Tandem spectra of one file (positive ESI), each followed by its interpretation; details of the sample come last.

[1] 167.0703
167.0701 = 100 <C9H11O3+ precursor>, 109.0647 = 26 <C7H9O+>, 107.0854 = 26, 149.0960 = 15, 149.0596 = 13 <C9H9O2+>, 121.1010 = 12, 93.0698 = 10 <C7H9+>, 121.0646 = 9 <C8H9O+>, 79.0543 = 9 <C6H7+>, 139.0751 = 8 <C8H11O2+>, 125.0958 = 8, 81.0699 = 7 <C6H9+>, 107.0489 = 6 <C7H7O+>, 137.0595 = 6 <C8H9O2+>
What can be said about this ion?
C9H11O3+; most likely C9H10O3 as [M+H]+. No structure assigned. (p = 0.80). tR 2.2 min.

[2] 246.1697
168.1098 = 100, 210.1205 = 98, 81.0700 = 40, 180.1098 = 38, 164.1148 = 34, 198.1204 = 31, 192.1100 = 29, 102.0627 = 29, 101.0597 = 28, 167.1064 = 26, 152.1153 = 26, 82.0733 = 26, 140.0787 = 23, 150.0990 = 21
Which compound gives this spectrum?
C12H24NO4+; most likely C12H20O4 as [M+NH4]+. No structure assigned. Some main peaks are unassigned, so the spectrum may be mixed. tR 2.3 min.

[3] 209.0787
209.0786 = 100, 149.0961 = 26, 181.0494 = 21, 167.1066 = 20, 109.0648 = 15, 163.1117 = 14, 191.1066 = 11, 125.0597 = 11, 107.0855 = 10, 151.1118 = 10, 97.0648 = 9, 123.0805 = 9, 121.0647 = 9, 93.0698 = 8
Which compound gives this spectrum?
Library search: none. Formula: undetermined. By mass alone: 125.0597 C7H9O2+, 109.0648 C7H9O+, 107.0855 C8H11+, 97.0648 C6H9O+, 93.0698 C7H9+. tR 2.3 min.

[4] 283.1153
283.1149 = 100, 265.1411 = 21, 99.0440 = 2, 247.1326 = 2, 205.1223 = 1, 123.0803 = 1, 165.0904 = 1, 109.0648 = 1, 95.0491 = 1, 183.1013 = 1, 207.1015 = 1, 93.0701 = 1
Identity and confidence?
The ion is C12H20NaO6+. A better scan would help confirm this. tR 2.4 min.

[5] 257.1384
137.0596 = 100 <C8H9O2+>, 133.0646 = 63 <C9H9O+>, 165.0909 = 47 <C10H13O2+>, 257.1355 = 36 <C13H21O5+ precursor>, 193.0862 = 34 <C11H13O3+>, 119.0857 = 29 <C9H11+>, 229.0975 = 28, 105.0698 = 23 <C8H9+>, 137.0961 = 23 <C9H13O+>, 99.0440 = 22 <C5H7O2+>, 239.0905 = 18, 101.0597 = 16 <C5H9O2+>, 109.0647 = 13 <C7H9O+>, 123.0444 = 13 <C7H7O2+>
What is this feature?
C13H21O5+; most likely C13H20O5 as [M+H]+. No structure assigned. (p = 0.84). tR 2.4 min.

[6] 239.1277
99.0440 = 100 <C5H7O2+>, 223.1327 = 93, 111.0804 = 92 <C7H11O+>, 95.0491 = 48 <C6H7O+>, 181.1220 = 46 <C11H17O2+>, 97.0648 = 38 <C6H9O+>, 205.1224 = 38, 123.0804 = 37, 109.0647 = 30 <C7H9O+>, 135.0806 = 29, 107.0855 = 28 <C8H11+>, 149.0961 = 27 <C10H13O+>, 181.0862 = 27 <C10H13O3+>, 177.0909 = 26 <C11H13O2+>
What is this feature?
Ion formula probably C13H19O4+. This ion alone may not settle the call. (p = 0.82). tR 2.4 min.

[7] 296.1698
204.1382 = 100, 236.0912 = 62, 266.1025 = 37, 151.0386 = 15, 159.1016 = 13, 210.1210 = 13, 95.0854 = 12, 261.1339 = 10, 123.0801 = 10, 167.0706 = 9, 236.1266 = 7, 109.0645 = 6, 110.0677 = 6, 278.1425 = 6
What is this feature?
Ion formula probably C12H26NO7+. A better scan would help confirm this. tR 2.4 min.

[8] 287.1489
167.0702 = 100 <C9H11O3+>, 163.0753 = 42, 107.0491 = 39 <C7H7O+>, 195.1015 = 31 <C11H15O3+>, 213.1120 = 24 <C11H17O4+>, 135.0804 = 19, 193.0858 = 6 <C11H13O3+>, 211.0959 = 5 <C11H15O4+>, 103.0540 = 3
What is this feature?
[M+H]+ of C14H22O6; best candidate, uncertain: COc1cc(CCCO)cc(OC)c1OC(CO)CO. Likely class: Benzene and substituted derivatives. (p = 0.67). tR 2.4 min.
Ranked candidates for C14H22O6 [M+H]+: 0.67 COc1cc(CCCO)cc(OC)c1OC(CO)CO | 0.33 none of these

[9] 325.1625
325.1625 = 100 <C15H26NaO6+ precursor>, 191.0815 = 23, 197.1171 = 18 <C11H17O3+>, 307.1524 = 16 <C15H24NaO5+>, 179.1063 = 8 <C11H15O2+>, 109.0648 = 7 <C7H9O+>, 181.0495 = 6, 81.0337 = 5 <C5H5O+>, 99.0440 = 4 <C5H7O2+>, 123.0804 = 4, 125.0596 = 4 <C7H9O2+>, 137.0965 = 3 <C9H13O+>, 119.0859 = 3 <C9H11+>, 307.1243 = 3
Identity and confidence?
C15H26NaO6+; most likely C15H26O6 as [M+Na]+. No structure assigned. A better scan would help confirm this. (p = 0.84). tR 2.4 min.

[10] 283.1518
283.1509 = 100 <C13H24NaO5+ precursor>, 265.1411 = 21 <C13H22NaO4+>, 247.1322 = 1, 99.0455 = 1, 95.0506 = 1, 205.1219 = 1, 165.0899 = 1, 123.0819 = 1
What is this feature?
C13H24NaO5+; most likely C13H24O5 as [M+Na]+. No structure assigned. (p = 0.81). tR 2.4 min.

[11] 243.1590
123.0803 = 100, 95.0854 = 37 <C7H11+>, 151.0752 = 30, 81.0700 = 22 <C6H9+>, 105.0698 = 19 <C8H9+>, 95.0490 = 16 <C6H7O+>, 141.0908 = 14 <C8H13O2+>, 79.0543 = 13 <C6H7+>, 187.0963 = 12 <C9H15O4+>, 169.0858 = 7 <C9H13O3+>, 125.0960 = 6, 153.0908 = 6 <C9H13O2+>, 109.0647 = 6 <C7H9O+>, 149.0960 = 4 <C10H13O+>
Identity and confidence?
C13H23O4+; most likely C13H22O4 as [M+H]+. No structure assigned. (p = 0.89). tR 2.4 min.

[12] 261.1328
95.0854 = 100 <C7H11+>, 99.0440 = 42 <C5H7O2+>, 159.1017 = 40 <C8H15O3+>, 123.0803 = 33, 141.0907 = 31 <C8H13O2+>, 261.1300 = 28, 81.0699 = 11 <C6H9+>, 105.0697 = 7 <C8H9+>, 159.0806 = 7 <C11H11O+>, 149.0963 = 7 <C10H13O+>, 121.0644 = 7 <C8H9O+>, 145.1008 = 7 <C11H13+>, 151.0748 = 7 <C9H11O2+>, 131.0850 = 7 <C10H11+>
Annotation?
Ion formula probably C12H21O6+. (p = 0.63). tR 2.4 min.

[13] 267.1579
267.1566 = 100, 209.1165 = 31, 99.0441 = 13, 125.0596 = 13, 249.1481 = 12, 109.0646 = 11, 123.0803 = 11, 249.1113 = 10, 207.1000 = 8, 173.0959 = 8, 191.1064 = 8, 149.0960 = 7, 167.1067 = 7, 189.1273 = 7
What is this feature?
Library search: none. Tentative formulas, best first: C15H23O4+ 0.81. Assuming C15H23O4+: fragment formulas: 249.1481 C15H21O3+, 209.1165 C12H17O3+, 191.1064 C12H15O2+, 189.1273 C13H17O+, 173.0959 C12H13O+, 167.1067 C10H15O2+, 149.0960 C10H13O+, 125.0596 C7H9O2+, 109.0646 C7H9O+, 99.0441 C5H7O2+. Neutral losses: H2O to 249.1481. tR 2.4 min.

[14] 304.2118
276.1803 = 100 <C13H26NO5+>, 258.1698 = 76 <C13H24NO4+>, 104.0705 = 75 <C4H10NO2+>, 286.1633 = 21, 154.1224 = 15 <C9H16NO+>, 86.0599 = 15 <C4H8NO+>, 172.1331 = 9 <C9H18NO2+>, 241.1440 = 9 <C13H21O4+>, 99.0440 = 9 <C5H7O2+>, 268.1538 = 9, 223.1325 = 8 <C13H19O3+>, 259.1547 = 7 <C13H23O5+>, 269.1372 = 6, 205.1223 = 6 <C13H17O2+>
Best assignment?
Tentatively the lipid CAR 8:0;O (C15H29NO5, [M+H]+). A better scan would help confirm this. (p = 0.56). tR 2.5 min.

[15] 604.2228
181.0494 = 100 <C9H9O4+>, 245.1382 = 44 <C12H21O5+>, 227.1277 = 30 <C12H19O4+>, 209.0816 = 24 <C11H13O4+>, 189.1120 = 21 <C9H17O4+>, 167.0700 = 16 <C9H11O3+>, 191.0699 = 16 <C11H11O3+>, 177.0544 = 15 <C10H9O3+>, 125.0960 = 13, 192.0781 = 11 <C11H12O3+•>, 199.0597 = 10 <C9H11O5+>, 140.0469 = 7, 227.0914 = 6 <C11H15O5+>, 181.0849 = 6 <C10H13O3+>
Which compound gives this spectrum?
[M+NH4]+ of C26H34O15; a weak lead is COc1cc(C(=O)OCC2OC(OC(CO)C(O)c3cc(OC)c(O)c(OC)c3)C(O)C(O)C2O)cc(OC)c1O or something close to it. Likely class: Tannins. (p = 0.51). tR 2.5 min.
Ranked candidates for C26H34O15 [M+NH4]+: 0.34 COc1cc(C(=O)OCC2OC(OC(CO)C(O)c3cc(OC)c(O)c(OC)c3)C(O)C(O)C2O)cc(OC)c1O | 0.04 COc1cc(C(=O)OCC2OC(Oc3c(OC)cc(C(O)C(O)CO)cc3OC)C(O)C(O)C2O)cc(OC)c1O (in silico) | 0.62 none of these

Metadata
Study organism: Homo sapiens
Mass spectrometer: Q Exactive
Study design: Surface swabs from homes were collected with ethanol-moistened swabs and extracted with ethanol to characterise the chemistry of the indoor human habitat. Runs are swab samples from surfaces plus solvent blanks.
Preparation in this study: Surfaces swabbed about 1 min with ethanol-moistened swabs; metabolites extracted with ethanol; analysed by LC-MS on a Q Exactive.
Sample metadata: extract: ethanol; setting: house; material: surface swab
Dataset: Homechem LCMS data
Accession: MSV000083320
